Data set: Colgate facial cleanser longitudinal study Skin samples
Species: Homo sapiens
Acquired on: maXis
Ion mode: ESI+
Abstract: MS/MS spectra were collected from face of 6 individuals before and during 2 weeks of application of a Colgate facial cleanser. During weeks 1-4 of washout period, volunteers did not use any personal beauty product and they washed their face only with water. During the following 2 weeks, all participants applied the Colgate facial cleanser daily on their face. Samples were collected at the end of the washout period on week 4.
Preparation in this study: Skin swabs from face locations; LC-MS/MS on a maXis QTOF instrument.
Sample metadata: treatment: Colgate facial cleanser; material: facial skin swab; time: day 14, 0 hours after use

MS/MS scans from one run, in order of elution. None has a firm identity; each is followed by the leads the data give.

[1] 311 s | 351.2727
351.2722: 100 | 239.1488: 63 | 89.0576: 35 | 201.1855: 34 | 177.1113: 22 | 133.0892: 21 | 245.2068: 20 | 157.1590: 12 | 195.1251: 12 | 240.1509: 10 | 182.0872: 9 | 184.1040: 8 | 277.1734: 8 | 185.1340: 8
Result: Assigned ions: 239.1488 C10H23O6+, 201.1855 C12H25O2+, 177.1113 C8H17O4+. Ion formula probably C18H39O6+.

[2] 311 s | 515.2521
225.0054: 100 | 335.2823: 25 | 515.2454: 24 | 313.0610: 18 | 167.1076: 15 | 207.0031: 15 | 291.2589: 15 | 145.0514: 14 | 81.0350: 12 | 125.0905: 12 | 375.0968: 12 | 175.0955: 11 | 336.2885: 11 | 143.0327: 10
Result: C22H43O11S+; most likely C22H42O11S as [M+H]+. No structure assigned. This scan alone may not settle the call.

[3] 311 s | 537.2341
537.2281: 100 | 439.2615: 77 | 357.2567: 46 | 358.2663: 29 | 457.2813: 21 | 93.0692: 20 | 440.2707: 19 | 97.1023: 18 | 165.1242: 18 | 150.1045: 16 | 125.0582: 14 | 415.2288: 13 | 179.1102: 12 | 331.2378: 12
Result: Ion formula probably C22H42NaO11S+. This scan alone may not settle the call.

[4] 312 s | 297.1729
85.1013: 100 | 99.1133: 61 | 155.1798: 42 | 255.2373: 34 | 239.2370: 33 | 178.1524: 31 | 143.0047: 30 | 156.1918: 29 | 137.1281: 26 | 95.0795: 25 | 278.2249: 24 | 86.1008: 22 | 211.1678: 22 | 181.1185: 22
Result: By mass alone: 155.1798 C11H23+, 85.1013 C6H13+.

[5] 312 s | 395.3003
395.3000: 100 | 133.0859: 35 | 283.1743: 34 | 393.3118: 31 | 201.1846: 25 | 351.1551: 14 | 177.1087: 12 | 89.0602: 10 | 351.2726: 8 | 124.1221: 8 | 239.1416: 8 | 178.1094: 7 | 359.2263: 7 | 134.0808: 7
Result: Ion formula C20H43O7+; adduct and structure open. This scan alone may not settle the call.

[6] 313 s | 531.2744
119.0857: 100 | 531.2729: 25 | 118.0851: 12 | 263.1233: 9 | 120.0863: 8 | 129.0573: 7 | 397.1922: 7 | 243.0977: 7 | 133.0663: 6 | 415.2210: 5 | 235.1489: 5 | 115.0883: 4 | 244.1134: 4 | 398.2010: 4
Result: By mass alone: 119.0857 C9H11+, 118.0851 C5H12NO2+.

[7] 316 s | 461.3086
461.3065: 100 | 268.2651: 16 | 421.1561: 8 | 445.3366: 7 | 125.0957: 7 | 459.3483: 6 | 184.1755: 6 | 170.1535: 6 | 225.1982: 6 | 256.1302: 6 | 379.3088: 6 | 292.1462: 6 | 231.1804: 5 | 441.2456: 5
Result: Ion formula probably C24H45O8+. Another ion of the same compound would help confirm this.

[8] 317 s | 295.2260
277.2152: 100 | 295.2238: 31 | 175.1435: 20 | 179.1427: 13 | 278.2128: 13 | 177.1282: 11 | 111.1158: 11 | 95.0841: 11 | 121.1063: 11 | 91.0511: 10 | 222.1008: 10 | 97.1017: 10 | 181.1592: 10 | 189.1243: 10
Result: Precursor loses H2O to 277.2152. Ion formula C18H31O3+; adduct and structure open.

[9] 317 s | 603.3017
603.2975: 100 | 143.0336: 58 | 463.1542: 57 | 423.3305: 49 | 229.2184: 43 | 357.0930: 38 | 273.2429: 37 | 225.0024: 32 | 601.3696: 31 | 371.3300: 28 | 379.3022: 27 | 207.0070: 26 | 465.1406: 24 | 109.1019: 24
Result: By mass alone: 109.1019 C8H13+.

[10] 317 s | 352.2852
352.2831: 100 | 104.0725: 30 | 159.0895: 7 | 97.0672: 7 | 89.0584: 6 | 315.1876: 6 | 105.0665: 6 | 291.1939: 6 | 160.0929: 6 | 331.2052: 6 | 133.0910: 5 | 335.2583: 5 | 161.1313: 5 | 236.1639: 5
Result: Precursor loses NH3 to 335.2583. Ion formula probably C21H38NO3+. This scan alone may not settle the call.

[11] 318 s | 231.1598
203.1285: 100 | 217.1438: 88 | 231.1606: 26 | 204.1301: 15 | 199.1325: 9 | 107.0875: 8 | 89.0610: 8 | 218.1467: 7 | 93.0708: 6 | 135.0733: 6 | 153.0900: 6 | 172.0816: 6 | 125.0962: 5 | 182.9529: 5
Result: Precursor loses C2H4 to 203.1285. Fragments: 217.1438 C11H21O4+, 203.1285 C10H19O4+, 199.1325 C11H19O3+, 93.0708 C7H9+. [M+H]+ of C12H22O4; best candidate, uncertain: 9-O-ethyl 1-O-methyl nonanedioate, CCOC(=O)CCCCCCCC(=O)OC. Class: Fatty Acyls.
Ranked candidates for C12H22O4 [M+H]+: 9-O-ethyl 1-O-methyl nonanedioate, CCOC(=O)CCCCCCCC(=O)OC (62%); none of these (38%)

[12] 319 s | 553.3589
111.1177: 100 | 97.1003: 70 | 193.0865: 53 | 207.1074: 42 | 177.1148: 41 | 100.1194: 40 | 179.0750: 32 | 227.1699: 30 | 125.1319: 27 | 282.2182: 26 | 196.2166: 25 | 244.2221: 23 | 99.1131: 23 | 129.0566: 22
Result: By mass alone: 125.1319 C9H17+, 111.1177 C8H15+, 97.1003 C7H13+.

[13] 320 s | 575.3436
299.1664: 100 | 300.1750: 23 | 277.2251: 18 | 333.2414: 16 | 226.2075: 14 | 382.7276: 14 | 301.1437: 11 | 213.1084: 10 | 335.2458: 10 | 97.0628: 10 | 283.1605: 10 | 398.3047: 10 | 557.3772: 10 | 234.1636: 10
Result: Ion formula probably C29H51O11+. This scan alone may not settle the call.

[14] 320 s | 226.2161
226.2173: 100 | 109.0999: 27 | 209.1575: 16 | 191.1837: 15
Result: Ion formula C14H28NO+; adduct and structure open.

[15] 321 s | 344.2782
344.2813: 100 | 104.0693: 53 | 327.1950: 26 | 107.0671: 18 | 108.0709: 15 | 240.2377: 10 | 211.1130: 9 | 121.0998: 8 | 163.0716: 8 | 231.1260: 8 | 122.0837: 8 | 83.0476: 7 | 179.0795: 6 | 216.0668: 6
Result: Main product ions: 121.0998 C9H13+, 104.0693 C4H10NO2+. Ion formula probably C19H38NO4+.

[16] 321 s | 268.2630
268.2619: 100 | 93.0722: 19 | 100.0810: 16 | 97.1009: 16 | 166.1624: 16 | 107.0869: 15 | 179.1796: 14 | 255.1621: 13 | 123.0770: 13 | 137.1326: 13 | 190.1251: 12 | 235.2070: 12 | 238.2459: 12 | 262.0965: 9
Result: Ion formula probably C17H34NO+. This scan alone may not settle the call.

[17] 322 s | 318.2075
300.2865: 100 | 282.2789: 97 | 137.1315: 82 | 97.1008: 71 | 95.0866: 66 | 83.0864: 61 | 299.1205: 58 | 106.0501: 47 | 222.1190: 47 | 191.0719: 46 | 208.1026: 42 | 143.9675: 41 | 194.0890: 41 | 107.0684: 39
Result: Ion formula probably C19H28NO3+. This scan alone may not settle the call.

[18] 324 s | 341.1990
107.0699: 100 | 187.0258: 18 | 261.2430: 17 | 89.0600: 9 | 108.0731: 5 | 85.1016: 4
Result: Precursor loses SO3 to 261.2430. Peaks explained: 261.2430 C15H33O3+, 187.0258 C4H11O6S+, 107.0699 C4H11O3+. [M+H]+ of C15H32O6S; a weak lead is 2-(2-undecoxyethoxy)ethyl hydrogen sulfate, CCCCCCCCCCCOCCOCCOS(=O)(=O)O or something close to it. Class: Organic sulfuric acids and derivatives.
Ranked candidates for C15H32O6S [M+H]+: 2-(2-undecoxyethoxy)ethyl hydrogen sulfate, CCCCCCCCCCCOCCOCCOS(=O)(=O)O (59%); none of these (41%)

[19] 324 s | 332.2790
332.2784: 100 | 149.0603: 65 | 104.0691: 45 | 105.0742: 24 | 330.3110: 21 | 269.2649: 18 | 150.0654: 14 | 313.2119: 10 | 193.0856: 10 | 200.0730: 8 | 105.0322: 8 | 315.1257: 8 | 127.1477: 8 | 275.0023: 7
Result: Ion formula C18H38NO4+; adduct and structure open. This scan alone may not settle the call.

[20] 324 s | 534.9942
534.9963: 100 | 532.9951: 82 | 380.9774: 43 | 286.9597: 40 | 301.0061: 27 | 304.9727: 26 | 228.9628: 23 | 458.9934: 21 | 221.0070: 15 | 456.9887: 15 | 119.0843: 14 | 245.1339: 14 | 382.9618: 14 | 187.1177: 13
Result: Reads as inorganic or metal-containing ion. This scan alone may not settle the call.

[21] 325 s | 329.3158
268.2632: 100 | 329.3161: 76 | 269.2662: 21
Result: C19H41N2O2+; most likely C19H40N2O2 as [M+H]+. No structure assigned. This scan alone may not settle the call.
Ranked candidates for C19H40N2O2 [M+H]+: N,N-dimethyl-3-(tetradecanoylamino)propan-1-amine oxide, CCCCCCCCCCCCCC(=O)NCCC[N+](C)(C)[O-] (42%); none of these (58%)

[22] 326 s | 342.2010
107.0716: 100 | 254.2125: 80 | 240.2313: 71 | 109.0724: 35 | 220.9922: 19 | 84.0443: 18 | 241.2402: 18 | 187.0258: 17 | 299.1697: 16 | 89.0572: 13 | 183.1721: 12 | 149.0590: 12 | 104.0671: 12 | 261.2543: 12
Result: Ion formula probably C15H33O6S+. What was isolated is the M+1 isotope of that ion.

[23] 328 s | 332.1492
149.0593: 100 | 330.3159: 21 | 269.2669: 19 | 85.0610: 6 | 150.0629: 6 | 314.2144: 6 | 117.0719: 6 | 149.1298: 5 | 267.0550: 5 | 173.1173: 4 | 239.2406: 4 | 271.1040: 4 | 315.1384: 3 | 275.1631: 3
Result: Assigned ions: 173.1173 C9H17O3+, 149.0593 C9H9O2+. Ion formula probably C18H22NO5+.

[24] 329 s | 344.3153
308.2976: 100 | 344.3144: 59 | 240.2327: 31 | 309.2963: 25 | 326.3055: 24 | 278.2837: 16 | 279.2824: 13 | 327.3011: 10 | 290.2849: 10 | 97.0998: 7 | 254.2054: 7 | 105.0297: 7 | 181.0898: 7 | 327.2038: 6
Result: Precursor loses H2O to 326.3055. Ion formula C20H42NO3+; adduct and structure open. This scan alone may not settle the call.

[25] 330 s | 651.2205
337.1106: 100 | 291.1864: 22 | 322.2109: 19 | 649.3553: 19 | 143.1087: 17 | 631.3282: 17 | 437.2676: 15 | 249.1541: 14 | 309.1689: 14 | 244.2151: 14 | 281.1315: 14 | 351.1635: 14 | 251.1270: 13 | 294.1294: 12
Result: Ion formula probably C36H36NaO10+. This scan alone may not settle the call.

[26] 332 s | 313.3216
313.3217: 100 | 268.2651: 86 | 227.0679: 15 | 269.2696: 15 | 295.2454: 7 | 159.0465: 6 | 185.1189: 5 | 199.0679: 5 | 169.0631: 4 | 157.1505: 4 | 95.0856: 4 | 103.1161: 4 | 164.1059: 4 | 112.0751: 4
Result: Precursor loses C2H7N to 268.2651. C19H41N2O+; most likely C19H40N2O as [M+H]+. No structure assigned. This scan alone may not settle the call.
Ranked candidates for C19H40N2O [M+H]+: N-[3-(dimethylamino)propyl]tetradecanamide, CCCCCCCCCCCCCC(=O)NCCCN(C)C (11%); none of these (89%)

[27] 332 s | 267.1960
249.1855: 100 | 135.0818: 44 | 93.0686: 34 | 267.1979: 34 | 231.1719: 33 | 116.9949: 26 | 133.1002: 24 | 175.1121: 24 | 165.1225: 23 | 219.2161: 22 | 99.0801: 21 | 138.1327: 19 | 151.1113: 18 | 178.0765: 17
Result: Precursor loses H2O to 249.1855. Fragment formulas: 249.1855 C16H25O2+, 93.0686 C7H9+. C16H27O3+; most likely C16H26O3 as [M+H]+. No structure assigned.

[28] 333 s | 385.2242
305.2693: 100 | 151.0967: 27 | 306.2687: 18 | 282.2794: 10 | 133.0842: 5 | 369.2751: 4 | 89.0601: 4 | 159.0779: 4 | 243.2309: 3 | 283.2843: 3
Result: Precursor loses SO3 to 305.2693. [M+H]+ of C17H36O7S; a weak lead is 2-[2-(2-undecoxyethoxy)ethoxy]ethyl hydrogen sulfate, CCCCCCCCCCCOCCOCCOCCOS(=O)(=O)O or something close to it. Class: Organic sulfuric acids and derivatives. This scan alone may not settle the call.
Ranked candidates for C17H36O7S [M+H]+: 2-[2-(2-undecoxyethoxy)ethoxy]ethyl hydrogen sulfate, CCCCCCCCCCCOCCOCCOCCOS(=O)(=O)O (60%); none of these (40%)

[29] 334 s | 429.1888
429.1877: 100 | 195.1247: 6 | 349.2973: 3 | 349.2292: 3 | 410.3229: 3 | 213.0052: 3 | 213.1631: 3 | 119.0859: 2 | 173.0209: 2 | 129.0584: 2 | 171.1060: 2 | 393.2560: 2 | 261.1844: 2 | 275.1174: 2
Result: Ion formula probably C22H30NaO7+. This scan alone may not settle the call.
